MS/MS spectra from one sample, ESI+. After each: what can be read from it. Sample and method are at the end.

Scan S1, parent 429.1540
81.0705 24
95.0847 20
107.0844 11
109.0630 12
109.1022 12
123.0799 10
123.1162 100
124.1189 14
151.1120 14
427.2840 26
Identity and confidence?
By mass alone: 123.1162 C9H15+, 123.0799 C8H11O+, 107.0844 C8H11+, 95.0847 C7H11+. It comes off at 4.9 min.

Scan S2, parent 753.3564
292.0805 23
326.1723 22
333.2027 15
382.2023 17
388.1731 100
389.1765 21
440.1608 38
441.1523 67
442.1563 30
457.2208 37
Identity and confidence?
C38H54N2NaO12+; most likely C19H27NO6 as [2M+Na]+. No structure assigned. This ion alone may not settle the call. It comes off at 4.9 min.
Annotated peaks: 457.2208: C26H33O7+; 382.2023: C26H26N2O+•; 333.2027: C18H30NaO4+; 292.0805: C14H14NO6+

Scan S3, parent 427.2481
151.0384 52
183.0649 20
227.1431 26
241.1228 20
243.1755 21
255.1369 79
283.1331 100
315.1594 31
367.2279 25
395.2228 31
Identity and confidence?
Tentative composition C26H35O5+. It comes off at 5.0 min.
Annotated peaks: 283.1331: C18H19O3+ (C8H16O2 lost); 255.1369: C17H19O2+ (C9H16O3 lost); 227.1431: C16H19O+; 183.0649: C9H11O4+; 151.0384: C8H7O3+

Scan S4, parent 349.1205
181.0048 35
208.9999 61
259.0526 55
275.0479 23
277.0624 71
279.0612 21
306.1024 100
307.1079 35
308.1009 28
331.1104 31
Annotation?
No confident match or formula. It comes off at 5.0 min.

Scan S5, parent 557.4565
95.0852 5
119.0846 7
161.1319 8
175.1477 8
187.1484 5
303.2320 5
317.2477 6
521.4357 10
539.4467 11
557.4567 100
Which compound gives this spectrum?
Tentative composition C36H61O4+. It comes off at 5.0 min.
Annotated peaks: 557.4567: C36H61O4+ precursor; 521.4357: C36H57O2+ (2 H2O lost); 317.2477: C21H33O2+; 303.2320: C20H31O2+; 187.1484: C14H19+; 175.1477: C13H19+; 161.1319: C12H17+; 119.0846: C9H11+; 95.0852: C7H11+

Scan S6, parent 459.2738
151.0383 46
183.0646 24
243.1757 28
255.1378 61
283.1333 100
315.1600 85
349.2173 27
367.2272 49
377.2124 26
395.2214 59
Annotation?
Not annotated. It comes off at 5.1 min.

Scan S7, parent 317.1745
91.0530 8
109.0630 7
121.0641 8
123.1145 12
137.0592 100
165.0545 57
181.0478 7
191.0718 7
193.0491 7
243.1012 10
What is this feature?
Tentative composition C19H25O4+. The call may need more than this one scan. It comes off at 5.1 min.
Annotated peaks: 243.1012: C15H15O3+ (C4H10O lost); 193.0491: C10H9O4+ (C9H16 lost); 181.0478: C9H9O4+ (C10H16 lost); 165.0545: C9H9O3+ (C10H16O lost); 137.0592: C8H9O2+ (C11H16O2 lost); 121.0641: C8H9O+ (C11H16O3 lost); 91.0530: C7H7+

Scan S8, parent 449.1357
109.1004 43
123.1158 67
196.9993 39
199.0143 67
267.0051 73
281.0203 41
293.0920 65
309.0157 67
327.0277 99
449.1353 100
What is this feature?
By mass alone: 123.1158 C9H15+, 109.1004 C8H13+. It comes off at 5.1 min.

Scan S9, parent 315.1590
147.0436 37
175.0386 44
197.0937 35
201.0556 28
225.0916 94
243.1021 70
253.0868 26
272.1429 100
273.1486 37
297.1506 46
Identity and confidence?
No annotation. It comes off at 5.2 min.

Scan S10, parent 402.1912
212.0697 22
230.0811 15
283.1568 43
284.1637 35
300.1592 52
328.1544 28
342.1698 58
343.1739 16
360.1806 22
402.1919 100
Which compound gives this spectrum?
Tentative composition C22H28NO6+. It comes off at 5.2 min.
Annotated peaks: 402.1919: C22H28NO6+ precursor; 360.1806: C20H26NO5+ (C2H2O lost); 342.1698: C20H24NO4+ (C2H4O2 lost); 328.1544: C19H22NO4+ (C3H6O2 lost); 300.1592: C18H22NO3+ (C4H6O3 lost); 284.1637: C18H22NO2+ (C4H6O4 lost); 283.1568: C18H21NO2+•; 230.0811: C13H12NO3+ (C9H16O3 lost); 212.0697: C13H10NO2+ (C9H18O4 lost)
Chance of each structure for C22H27NO6 [M+H]+: CCC(C)C=C(C)C=Cc1cc2c(cn1)C(=O)C(C)(OC(C)=O)C2(O)C(=O)OC: 20%; CCC(C)C=C(C)C=Cc1cc2c(cn1)C(=O)C(C)(O)C2(OC(C)=O)C(=O)OC (in silico): 3%; COc1ccc2c3c1OC1C(OC(C)=O)CCC4(OC(C)=O)C(C2)N(C)CCC314: 3%; other: 74%

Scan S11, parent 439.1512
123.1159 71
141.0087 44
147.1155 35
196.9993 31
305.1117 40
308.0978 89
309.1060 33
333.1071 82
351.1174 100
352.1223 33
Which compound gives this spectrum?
By mass alone: 147.1155 C11H15+, 123.1159 C9H15+. It comes off at 5.3 min.

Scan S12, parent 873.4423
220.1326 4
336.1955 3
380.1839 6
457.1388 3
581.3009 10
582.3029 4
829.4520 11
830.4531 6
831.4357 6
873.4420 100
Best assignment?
Mass differences fit CO2 to 829.4520. It comes off at 5.3 min.

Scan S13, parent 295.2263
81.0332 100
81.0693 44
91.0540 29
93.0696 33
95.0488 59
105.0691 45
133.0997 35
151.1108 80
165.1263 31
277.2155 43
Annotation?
Likely the lipid FA 18:3;O (C18H30O3, [M+H]+). It comes off at 5.3 min.
Annotated peaks: 277.2155: C18H29O2+ (H2O lost); 165.1263: C11H17O+ (C7H14O2 lost); 151.1108: C10H15O+ (C8H16O2 lost); 133.0997: C10H13+ (C8H18O3 lost); 105.0691: C8H9+ (C10H22O3 lost); 95.0488: C6H7O+; 93.0696: C7H9+; 91.0540: C7H7+; 81.0693: C6H9+; 81.0332: C5H5O+

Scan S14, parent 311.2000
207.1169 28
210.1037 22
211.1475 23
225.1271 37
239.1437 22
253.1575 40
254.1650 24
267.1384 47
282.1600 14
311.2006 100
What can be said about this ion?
Tentative composition C21H27O2+. It comes off at 5.3 min.
Annotated peaks: 311.2006: C21H27O2+ precursor; 282.1600: C19H22O2+•; 254.1650: C18H22O+•; 253.1575: C18H21O+ (C3H6O lost); 225.1271: C16H17O+ (C5H10O lost); 211.1475: C16H19+ (C5H8O2 lost); 210.1037: C15H14O+•; 207.1169: C16H15+ (C5H12O2 lost)
Chance of each structure for C21H26O2 [M+H]+: Altrenogest, C=CCC1(O)CCC2C3CCC4=CC(=O)CCC4=C3C=CC21C: 35%; COc1cc2c(C)c3c(cc2cc1C(C)C)C(C)(C)C(=O)CC3: 3%; other: 62%

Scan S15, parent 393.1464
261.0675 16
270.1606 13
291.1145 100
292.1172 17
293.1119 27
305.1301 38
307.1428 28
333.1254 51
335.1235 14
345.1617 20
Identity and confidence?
Unassigned. It comes off at 5.3 min.

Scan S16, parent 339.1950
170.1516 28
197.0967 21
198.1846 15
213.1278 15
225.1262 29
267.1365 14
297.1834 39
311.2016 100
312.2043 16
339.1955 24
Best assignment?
Tentative composition C22H27O3+. It comes off at 5.3 min.

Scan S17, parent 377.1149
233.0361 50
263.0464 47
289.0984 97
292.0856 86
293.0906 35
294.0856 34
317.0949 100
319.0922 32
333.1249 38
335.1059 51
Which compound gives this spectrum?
Mass differences fit CO2 to 333.1249. It comes off at 5.3 min.

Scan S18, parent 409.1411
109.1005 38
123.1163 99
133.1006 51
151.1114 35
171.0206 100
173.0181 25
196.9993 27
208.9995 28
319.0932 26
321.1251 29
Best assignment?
Tentative composition C21H26ClO6+. It comes off at 5.3 min.
Annotated peaks: 321.1251: C18H22ClO3+ (C3H4O3 lost); 319.0932: C14H20ClO6+ (C7H6 lost); 208.9995: C10H6ClO3+; 196.9993: C9H6ClO3+; 171.0206: C8H8ClO2+; 151.1114: C10H15O+; 133.1006: C10H13+; 123.1163: C9H15+; 109.1005: C8H13+
Chance of each structure for C21H25ClO6 [M+H]+: Isochromophilone VII, CCC(C)C=C(C)C=CC1=CC2=C(Cl)C(=O)C(C)(OC(C)=O)C(=O)C2(O)CO1: 10%; other: 90%

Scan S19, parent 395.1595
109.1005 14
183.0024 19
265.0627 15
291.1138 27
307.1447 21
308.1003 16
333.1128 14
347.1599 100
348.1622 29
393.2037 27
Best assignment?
By mass alone: 109.1005 C8H13+. It comes off at 5.4 min.

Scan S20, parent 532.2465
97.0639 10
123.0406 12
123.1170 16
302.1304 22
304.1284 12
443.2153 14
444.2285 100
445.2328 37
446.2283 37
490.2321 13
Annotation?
By mass alone: 123.1170 C9H15+. It comes off at 5.4 min.

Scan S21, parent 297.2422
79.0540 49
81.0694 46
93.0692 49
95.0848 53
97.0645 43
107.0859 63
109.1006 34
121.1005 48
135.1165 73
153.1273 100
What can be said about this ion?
The ion is C18H33O3+. It comes off at 5.4 min.
Annotated peaks: 153.1273: C10H17O+ (C8H16O2 lost); 135.1165: C10H15+ (C8H18O3 lost); 121.1005: C9H13+ (C9H20O3 lost); 109.1006: C8H13+ (C10H20O3 lost); 107.0859: C8H11+ (C10H22O3 lost); 97.0645: C6H9O+; 95.0848: C7H11+; 93.0692: C7H9+; 81.0694: C6H9+; 79.0540: C6H7+

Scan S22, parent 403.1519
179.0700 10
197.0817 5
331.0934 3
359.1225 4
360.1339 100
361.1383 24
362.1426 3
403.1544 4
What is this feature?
Tentative composition C23H24NaO5+. It comes off at 5.4 min.

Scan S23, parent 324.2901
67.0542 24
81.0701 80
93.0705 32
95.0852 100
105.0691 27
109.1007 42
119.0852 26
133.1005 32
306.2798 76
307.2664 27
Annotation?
C20H38NO2+; most likely C20H37NO2 as [M+H]+. No structure assigned. It comes off at 5.5 min.
Annotated peaks: 133.1005: C10H13+ (C10H25NO2 lost); 119.0852: C9H11+; 109.1007: C8H13+; 105.0691: C8H9+; 95.0852: C7H11+; 93.0705: C7H9+; 81.0701: C6H9+; 67.0542: C5H7+

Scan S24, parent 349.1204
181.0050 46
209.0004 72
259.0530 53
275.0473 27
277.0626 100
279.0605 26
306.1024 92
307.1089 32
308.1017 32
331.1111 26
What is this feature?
Mass differences fit C2H2O to 307.1089. Tentative formulas, best first: C17H21N2O4S+, score 0.10. It comes off at 5.5 min.

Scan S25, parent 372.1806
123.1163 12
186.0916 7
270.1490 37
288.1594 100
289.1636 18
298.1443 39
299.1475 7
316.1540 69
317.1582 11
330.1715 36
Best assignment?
C21H26NO5+; most likely C21H25NO5 as [M+H]+. No structure assigned. It comes off at 5.6 min.
Annotated peaks: 316.1540: C18H22NO4+ (C3H4O lost); 288.1594: C17H22NO3+ (C4H4O2 lost); 270.1490: C17H20NO2+ (C4H6O3 lost); 123.1163: C9H15+
Chance of each structure for C21H25NO5 [M+H]+: Diacetyldihydromorphine, CC(=O)Oc1ccc2c3c1OC1C(OC(C)=O)CCC4C(C2)N(C)CCC341: 14%; CC(=O)Oc1ccc2c3c1OC1CCCC4(OC(C)=O)C(C2)N(C)CCC314: 3%; other: 83%

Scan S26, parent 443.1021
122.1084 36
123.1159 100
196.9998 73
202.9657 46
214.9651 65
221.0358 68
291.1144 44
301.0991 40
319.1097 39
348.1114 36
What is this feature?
By mass alone: 123.1159 C9H15+. It comes off at 5.6 min.

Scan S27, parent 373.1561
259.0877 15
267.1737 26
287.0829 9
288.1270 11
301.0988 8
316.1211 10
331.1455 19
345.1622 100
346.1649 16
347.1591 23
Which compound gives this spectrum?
Mass differences fit C2H2O to 331.1455. It comes off at 5.6 min.

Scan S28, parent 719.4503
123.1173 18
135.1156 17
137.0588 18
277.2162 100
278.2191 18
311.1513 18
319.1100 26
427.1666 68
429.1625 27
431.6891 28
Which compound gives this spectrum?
By mass alone: 135.1156 C10H15+. It comes off at 5.6 min.

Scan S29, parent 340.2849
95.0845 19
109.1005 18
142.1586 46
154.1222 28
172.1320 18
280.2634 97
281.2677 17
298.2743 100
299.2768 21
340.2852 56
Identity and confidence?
The ion is C20H38NO3+. It comes off at 5.6 min.
Annotated peaks: 340.2852: C20H38NO3+ precursor; 280.2634: C18H34NO+ (C2H4O2 lost); 172.1320: C9H18NO2+ (C11H20O lost); 154.1222: C9H16NO+ (C11H22O2 lost); 142.1586: C9H20N+ (C11H18O3 lost); 109.1005: C8H13+; 95.0845: C7H11+

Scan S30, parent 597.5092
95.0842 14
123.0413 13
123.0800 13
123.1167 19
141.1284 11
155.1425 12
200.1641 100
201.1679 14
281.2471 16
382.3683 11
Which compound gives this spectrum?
Tentative composition C36H69O6+. Some main peaks are unassigned, so the spectrum may be mixed. It comes off at 5.6 min.

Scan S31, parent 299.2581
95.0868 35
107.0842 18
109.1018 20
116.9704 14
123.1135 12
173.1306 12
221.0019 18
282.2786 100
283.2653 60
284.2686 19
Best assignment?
The ion is C18H35O3+. Some main peaks are unassigned, so the spectrum may be mixed. It comes off at 5.7 min.

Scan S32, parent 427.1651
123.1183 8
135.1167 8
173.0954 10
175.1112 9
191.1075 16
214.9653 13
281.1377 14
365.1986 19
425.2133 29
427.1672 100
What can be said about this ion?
By mass alone: 135.1167 C10H15+. It comes off at 5.7 min.

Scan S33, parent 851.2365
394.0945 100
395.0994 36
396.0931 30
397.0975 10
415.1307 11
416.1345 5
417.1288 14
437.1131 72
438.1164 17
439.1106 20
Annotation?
Tentative composition C46H46Cl2NaO10+. This ion alone may not settle the call. It comes off at 5.7 min.

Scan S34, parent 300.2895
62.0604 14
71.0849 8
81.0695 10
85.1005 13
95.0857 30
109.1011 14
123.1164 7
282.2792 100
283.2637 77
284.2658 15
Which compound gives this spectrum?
[M+H]+ of C18H37NO2; probably Palmitoylethanolamide, CCCCCCCCCCCCCCCC(=O)NCCO or a near isomer. Class: Organonitrogen compounds. It comes off at 5.7 min.
Annotated peaks: 282.2792: C18H36NO+ (H2O lost); 123.1164: C9H15+ (C9H23NO2 lost); 109.1011: C8H13+ (C10H25NO2 lost); 95.0857: C7H11+; 85.1005: C6H13+; 81.0695: C6H9+; 71.0849: C5H11+; 62.0604: C2H8NO+
Chance of each structure for C18H37NO2 [M+H]+: Palmitoylethanolamide, CCCCCCCCCCCCCCCC(=O)NCCO: 73%; 2-aminoethyl hexadecanoate, CCCCCCCCCCCCCCCC(=O)OCCN: 4%; other: 23%

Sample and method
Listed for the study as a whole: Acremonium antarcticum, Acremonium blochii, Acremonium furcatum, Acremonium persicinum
Acquired on: impact HD
Preparation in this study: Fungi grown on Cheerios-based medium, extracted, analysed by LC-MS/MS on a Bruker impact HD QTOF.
Method: LC-MS/MS, Bruker impact HD
Medium: Cheerios-based medium
Project: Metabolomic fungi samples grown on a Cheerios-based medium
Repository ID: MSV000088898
